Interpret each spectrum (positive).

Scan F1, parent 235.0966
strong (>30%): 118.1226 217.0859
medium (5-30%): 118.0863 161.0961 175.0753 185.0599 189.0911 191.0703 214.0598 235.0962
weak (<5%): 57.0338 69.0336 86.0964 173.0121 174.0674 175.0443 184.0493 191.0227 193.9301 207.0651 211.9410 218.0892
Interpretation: Ion C13H15O4+, likely [M+H]+ of C13H14O4; structure open. Some main peaks are unassigned, so the spectrum may be mixed. Observed at 0.3 min.

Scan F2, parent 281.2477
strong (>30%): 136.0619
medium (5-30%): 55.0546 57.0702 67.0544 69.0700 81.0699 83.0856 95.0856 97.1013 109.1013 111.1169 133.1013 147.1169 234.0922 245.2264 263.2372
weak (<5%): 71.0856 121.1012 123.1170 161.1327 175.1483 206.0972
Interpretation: Ion formula C18H33O2+; adduct and structure open. Some main peaks are unassigned, so the spectrum may be mixed. Observed at 0.4 min.

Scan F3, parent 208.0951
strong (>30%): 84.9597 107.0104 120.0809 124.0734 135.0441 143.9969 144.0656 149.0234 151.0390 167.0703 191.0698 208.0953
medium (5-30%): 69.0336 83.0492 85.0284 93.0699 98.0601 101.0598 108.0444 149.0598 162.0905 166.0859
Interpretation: Ion formula probably C9H15NNaO3+. The call may need more than this one scan. (p = 0.69). Observed at 0.4 min.
Peak assignments: 69.0336 C4H5O+ | 83.0492 C5H7O+ | 85.0284 C4H5O2+ | 93.0699 C7H9+ | 98.0601 C5H8NO+ | 101.0598 C5H9O2+ | 107.0104 C4H4NaO2+ | 108.0444 C6H6NO+ | 120.0809 C8H10N+ (CH5NaO3 lost) | 124.0734 C5H11NNaO+ (C4H4O2 lost) | 135.0441 C8H7O2+ (CH8NNaO lost) | 144.0656 C6H10NO3+ (C3H5Na lost) | 149.0598 C9H9O2+ (H6NNaO lost) | 166.0859 C9H12NO2+ (H3NaO lost) | 167.0703 C9H11O3+ (H4NNa lost) | 208.0953 C9H15NNaO3+ precursor

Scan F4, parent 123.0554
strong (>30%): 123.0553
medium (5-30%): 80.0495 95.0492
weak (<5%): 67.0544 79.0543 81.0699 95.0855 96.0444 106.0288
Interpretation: [M+H]+ of C6H6N2O, probably Nicotinamide, NC(=O)c1cccnc1. Likely class: Pyridines and derivatives. (p = 0.83). Observed at 0.4 min.
Possible structures for C6H6N2O [M+H]+ (probability): 83% Nicotinamide, NC(=O)c1cccnc1 | 17% other
Peak assignments: 67.0544 C5H7+ (CN2O lost) | 80.0495 C5H6N+ (HNCO lost) | 96.0444 C5H6NO+ (HCN lost) | 106.0288 C6H4NO+ (NH3 lost) | 123.0553 C6H7N2O+ precursor

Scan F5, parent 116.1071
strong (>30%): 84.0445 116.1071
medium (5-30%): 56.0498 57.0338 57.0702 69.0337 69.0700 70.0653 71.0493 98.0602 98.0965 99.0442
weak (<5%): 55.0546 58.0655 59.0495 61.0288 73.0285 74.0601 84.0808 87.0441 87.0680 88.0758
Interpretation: Ion formula C6H14NO+; adduct and structure open. (p = 1.00). Observed at 0.5 min.
Peak assignments: 55.0546 C4H7+ (C2H7NO lost) | 56.0498 C3H6N+ (C3H8O lost) | 57.0338 C3H5O+ (C3H9N lost) | 57.0702 C4H9+ (C2H5NO lost) | 59.0495 C3H7O+ (C3H7N lost) | 69.0700 C5H9+ (CH5NO lost) | 70.0653 C4H8N+ (C2H6O lost) | 71.0493 C4H7O+ (C2H7N lost) | 74.0601 C3H8NO+ (C3H6 lost) | 84.0808 C5H10N+ (CH4O lost) | 88.0758 C4H10NO+ (C2H4 lost) | 98.0965 C6H12N+ (H2O lost) | 116.1071 C6H14NO+ precursor

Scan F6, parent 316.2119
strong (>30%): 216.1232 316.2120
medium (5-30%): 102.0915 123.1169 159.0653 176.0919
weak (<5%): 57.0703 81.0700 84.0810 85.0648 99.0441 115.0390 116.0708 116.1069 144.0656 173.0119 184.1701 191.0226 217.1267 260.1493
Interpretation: Tentatively COC(=O)CCC(=O)OCCN1C(C)(C)CC(O)CC1(C)C (C16H29NO5, [M+H]+). (p = 0.65). Observed at 0.5 min.
Possible structures for C16H29NO5 [M+H]+ (probability): 65% COC(=O)CCC(=O)OCCN1C(C)(C)CC(O)CC1(C)C | 6% C=C(CC(=O)OC)OOCCN1C(C)(C)CC(O)CC1(C)C | 3% COC(=O)CCC(=O)OCCN1C(C)(C)CCC(O)C1(C)C | 26% other
Peak assignments: 84.0810 C5H10N+ | 85.0648 C5H9O+ | 102.0915 C5H12NO+ | 115.0390 C5H7O3+ | 123.1169 C9H15+ | 159.0653 C7H11O4+ | 176.0919 C7H14NO4+ | 216.1232 C10H18NO4+ | 316.2120 C16H30NO5+ precursor

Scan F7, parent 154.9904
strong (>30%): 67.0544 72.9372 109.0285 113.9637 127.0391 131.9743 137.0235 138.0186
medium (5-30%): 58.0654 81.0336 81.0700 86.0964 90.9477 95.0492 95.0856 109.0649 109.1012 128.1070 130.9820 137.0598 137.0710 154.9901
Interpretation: Probably not a sample metabolite as such: iron adduct ion, FeC4H7N2O+. (p = 0.92). Observed at 0.5 min.

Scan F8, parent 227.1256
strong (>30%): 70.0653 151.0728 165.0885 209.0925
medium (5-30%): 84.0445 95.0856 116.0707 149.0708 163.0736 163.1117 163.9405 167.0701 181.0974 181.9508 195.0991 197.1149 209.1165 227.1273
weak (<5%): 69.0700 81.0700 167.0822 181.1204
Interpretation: Mass differences fit CH4O to 195.0991. Low-mass fragments fit 70.0653 C4H8N+. Commonly read as 70.0653 (proline immonium), though other structures fit. Observed at 0.5 min.

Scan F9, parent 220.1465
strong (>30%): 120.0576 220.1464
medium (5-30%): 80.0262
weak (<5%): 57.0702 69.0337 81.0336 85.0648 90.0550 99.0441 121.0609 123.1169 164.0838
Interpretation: Ion C11H23ClNO+, likely [M+H]+ of C11H22ClNO; structure open. Likely class: Piperidines. (p = 0.80). Observed at 0.5 min.
Possible structures for C11H22ClNO [M+H]+ (probability): 18% CC1(C)CC(O)CC(C)(C)N1CCCl (in silico) | 82% other
Peak assignments: 80.0262 C2H7ClN+ | 85.0648 C5H9O+ | 120.0576 C5H11ClN+ | 123.1169 C9H15+ (C2H8ClNO lost) | 164.0838 C7H15ClNO+ (C4H8 lost) | 220.1464 C11H23ClNO+ precursor

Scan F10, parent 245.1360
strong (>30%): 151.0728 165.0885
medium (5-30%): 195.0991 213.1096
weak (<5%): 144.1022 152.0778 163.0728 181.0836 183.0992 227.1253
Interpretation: Ion formula probably C8H17N6O3+. This scan alone may not settle the call. (p = 0.68). Observed at 0.5 min.
Possible structures for C8H16N6O3 [M+H]+ (probability): 25% COCNc1nc(NCO)nc(NCOC)n1 | 11% COCN(COC)c1nc(N)nc(NCO)n1 | 64% other
Peak assignments: 165.0885 C6H9N6+ (C2H8O3 lost) | 183.0992 C6H11N6O+ (C2H6O2 lost) | 195.0991 C7H11N6O+ (CH6O2 lost) | 213.1096 C7H13N6O2+ (CH4O lost) | 227.1253 C8H15N6O2+ (H2O lost)

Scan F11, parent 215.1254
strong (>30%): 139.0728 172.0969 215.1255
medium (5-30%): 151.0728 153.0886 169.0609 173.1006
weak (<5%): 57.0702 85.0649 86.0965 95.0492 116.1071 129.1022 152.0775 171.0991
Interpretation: Tentatively 2-N,4-N-bis(methoxymethyl)-1,3,5-triazine-2,4,6-triamine, COCNc1nc(N)nc(NCOC)n1 (C7H14N6O2, [M+H]+). Likely class: Triazines. (p = 0.65). Observed at 0.6 min.
Possible structures for C7H14N6O2 [M+H]+ (probability): 65% 2-N,4-N-bis(methoxymethyl)-1,3,5-triazine-2,4,6-triamine, COCNc1nc(N)nc(NCOC)n1 | 10% 2-N,2-N-bis(methoxymethyl)-1,3,5-triazine-2,4,6-triamine, COCN(COC)c1nc(N)nc(N)n1 | 25% other

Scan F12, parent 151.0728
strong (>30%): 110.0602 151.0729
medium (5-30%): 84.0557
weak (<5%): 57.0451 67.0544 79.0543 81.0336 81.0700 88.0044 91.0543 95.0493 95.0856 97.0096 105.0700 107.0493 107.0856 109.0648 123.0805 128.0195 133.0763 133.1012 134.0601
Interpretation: Low-mass fragments fit 110.0602 C6H8NO+, 95.0856 C7H11+, 84.0557 C3H6N3+, 81.0700 C6H9+, 57.0451 C2H5N2+. Observed at 0.6 min.

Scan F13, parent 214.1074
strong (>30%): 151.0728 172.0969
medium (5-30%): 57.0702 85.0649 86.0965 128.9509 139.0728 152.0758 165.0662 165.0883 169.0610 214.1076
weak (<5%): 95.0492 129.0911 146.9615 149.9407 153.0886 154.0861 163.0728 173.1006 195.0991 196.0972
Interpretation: Ion C10H16NO4+, likely [M+H]+ of C10H15NO4; structure open. (p = 0.87). Observed at 0.6 min.
Peak assignments: 57.0702 C4H9+ | 85.0649 C5H9O+ | 86.0965 C5H12N+ | 172.0969 C8H14NO3+ (C2H2O lost) | 214.1076 C10H16NO4+ precursor

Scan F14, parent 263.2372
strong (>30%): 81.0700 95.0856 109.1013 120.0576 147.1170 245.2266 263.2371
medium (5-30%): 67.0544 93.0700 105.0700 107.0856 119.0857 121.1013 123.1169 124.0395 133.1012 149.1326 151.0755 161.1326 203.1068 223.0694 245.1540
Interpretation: A weak lead: FA 18:2, C18H32O2, [M+H-H2O]+. (p = 0.65). Observed at 0.6 min.
Peak assignments: 67.0544 C5H7+ | 81.0700 C6H9+ | 93.0700 C7H9+ | 95.0856 C7H11+ | 105.0700 C8H9+ | 107.0856 C8H11+ | 109.1013 C8H13+ | 119.0857 C9H11+ | 121.1013 C9H13+ | 123.1169 C9H15+ | 133.1012 C10H13+ | 147.1170 C11H15+ | 149.1326 C11H17+ | 161.1326 C12H17+ | 245.2266 C18H29+ (H2O lost) | 263.2371 C18H31O+ precursor

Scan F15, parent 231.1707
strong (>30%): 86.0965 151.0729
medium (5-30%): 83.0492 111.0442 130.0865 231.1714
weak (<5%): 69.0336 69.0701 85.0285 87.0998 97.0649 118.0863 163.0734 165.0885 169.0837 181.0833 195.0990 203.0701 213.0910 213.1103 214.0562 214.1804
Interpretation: Ion C11H23N2O3+, likely [M+H]+ of C11H22N2O3; structure open. Likely class: Carboxylic acids and derivatives. (p = 0.97). Observed at 0.6 min.
Possible structures for C11H22N2O3 [M+H]+ (probability): 6% H-Ile-Val-OH, CCC(C)C(N)C(=O)NC(C(=O)O)C(C)C | 4% Leucylvaline, CC(C)CC(N)C(=O)NC(C(=O)O)C(C)C | 90% other
Peak assignments: 83.0492 C5H7O+ | 86.0965 C5H12N+ | 111.0442 C6H7O2+ | 130.0865 C6H12NO2+ | 231.1714 C11H23N2O3+ precursor

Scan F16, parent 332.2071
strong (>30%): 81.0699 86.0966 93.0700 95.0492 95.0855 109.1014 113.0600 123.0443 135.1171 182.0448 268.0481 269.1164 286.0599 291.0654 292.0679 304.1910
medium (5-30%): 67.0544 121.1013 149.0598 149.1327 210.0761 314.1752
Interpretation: Ion formula probably C16H30NO6+. This scan alone may not settle the call. (p = 0.78). Observed at 0.6 min.
Peak assignments: 67.0544 C5H7+ | 81.0699 C6H9+ | 86.0966 C5H12N+ | 93.0700 C7H9+ | 95.0492 C6H7O+ | 95.0855 C7H11+ | 109.1014 C8H13+ | 113.0600 C6H9O2+ | 121.1013 C9H13+ | 123.0443 C7H7O2+ | 135.1171 C10H15+ | 149.0598 C9H9O2+ | 149.1327 C11H17+ | 182.0448 C8H8NO4+

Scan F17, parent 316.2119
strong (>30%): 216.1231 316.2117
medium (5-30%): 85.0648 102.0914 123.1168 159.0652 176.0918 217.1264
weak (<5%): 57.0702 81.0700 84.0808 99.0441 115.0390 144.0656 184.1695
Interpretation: Tentatively COC(=O)CCC(=O)OCCN1C(C)(C)CC(O)CC1(C)C (C16H29NO5, [M+H]+). (p = 0.66). Observed at 0.7 min.
Possible structures for C16H29NO5 [M+H]+ (probability): 66% COC(=O)CCC(=O)OCCN1C(C)(C)CC(O)CC1(C)C | 6% C=C(CC(=O)OC)OOCCN1C(C)(C)CC(O)CC1(C)C | 3% COC(=O)CCC(=O)OCCN1C(C)(C)CCC(O)C1(C)C | 25% other
Peak assignments: 85.0648 C5H9O+ | 102.0914 C5H12NO+ | 115.0390 C5H7O3+ | 123.1168 C9H15+ | 159.0652 C7H11O4+ | 176.0918 C7H14NO4+ | 216.1231 C10H18NO4+ | 316.2117 C16H30NO5+ precursor

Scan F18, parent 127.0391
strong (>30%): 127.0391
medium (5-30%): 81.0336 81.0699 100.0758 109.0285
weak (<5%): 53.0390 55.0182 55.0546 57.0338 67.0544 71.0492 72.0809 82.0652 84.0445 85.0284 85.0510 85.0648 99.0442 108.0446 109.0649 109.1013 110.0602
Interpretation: Ion formula C6H7O3+; adduct and structure open. Observed at 0.7 min.

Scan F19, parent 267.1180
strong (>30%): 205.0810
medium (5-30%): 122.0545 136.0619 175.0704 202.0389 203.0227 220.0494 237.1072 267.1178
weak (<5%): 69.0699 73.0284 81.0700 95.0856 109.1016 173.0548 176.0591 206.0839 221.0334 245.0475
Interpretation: Ion C8H16N6NaO3+, likely [M+Na]+ of C8H16N6O3; structure open. (p = 0.75). Observed at 0.7 min.
Possible structures for C8H16N6O3 [M+Na]+ (probability): 47% COCN(COC)c1nc(N)nc(NCO)n1 | 10% COCNc1nc(NCO)nc(NCOC)n1 | 5% COCNc1nc(N)nc(N(CO)COC)n1 | 38% other
Peak assignments: 136.0619 C5H6N5+ | 205.0810 C6H10N6NaO+ (C2H6O2 lost) | 237.1072 C7H14N6NaO2+ (CH2O lost) | 267.1178 C8H16N6NaO3+ precursor

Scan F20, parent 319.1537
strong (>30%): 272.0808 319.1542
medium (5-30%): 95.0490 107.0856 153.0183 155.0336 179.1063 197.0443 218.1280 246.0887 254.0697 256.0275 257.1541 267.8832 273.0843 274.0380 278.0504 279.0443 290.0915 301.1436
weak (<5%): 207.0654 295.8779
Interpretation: Ion formula C18H23O5+; adduct and structure open. This scan alone may not settle the call. Observed at 0.7 min.

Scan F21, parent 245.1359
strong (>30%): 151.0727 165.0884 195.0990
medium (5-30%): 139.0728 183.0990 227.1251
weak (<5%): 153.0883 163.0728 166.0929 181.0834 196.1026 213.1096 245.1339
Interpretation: Ion C8H17N6O3+, likely [M+H]+ of C8H16N6O3; structure open. (p = 0.70). Observed at 0.7 min.
Possible structures for C8H16N6O3 [M+H]+ (probability): 30% COCNc1nc(NCO)nc(NCOC)n1 | 18% COCN(COC)c1nc(N)nc(NCO)n1 | 52% other
Peak assignments: 165.0884 C6H9N6+ (C2H8O3 lost) | 183.0990 C6H11N6O+ (C2H6O2 lost) | 195.0990 C7H11N6O+ (CH6O2 lost) | 227.1251 C8H15N6O2+ (H2O lost) | 245.1339 C8H17N6O3+ precursor

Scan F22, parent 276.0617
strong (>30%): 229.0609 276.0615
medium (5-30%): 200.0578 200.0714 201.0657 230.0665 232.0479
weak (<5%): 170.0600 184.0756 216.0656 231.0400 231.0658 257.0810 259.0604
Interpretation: Ion C12H10N3O5+, likely [M+H]+ of C12H9N3O5; structure open. Observed at 0.7 min.

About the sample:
Organism: Alternaria
Mass spectrometer: Q Exactive
Preparation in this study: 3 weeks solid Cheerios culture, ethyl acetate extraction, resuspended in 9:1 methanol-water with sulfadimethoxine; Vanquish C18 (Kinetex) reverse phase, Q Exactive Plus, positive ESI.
Time: 3 weeks
Method: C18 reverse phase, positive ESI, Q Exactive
Material: fungal culture extract
Extract: ethyl acetate
Dataset: Chemical and Genetic Fungal Diversity
Accession: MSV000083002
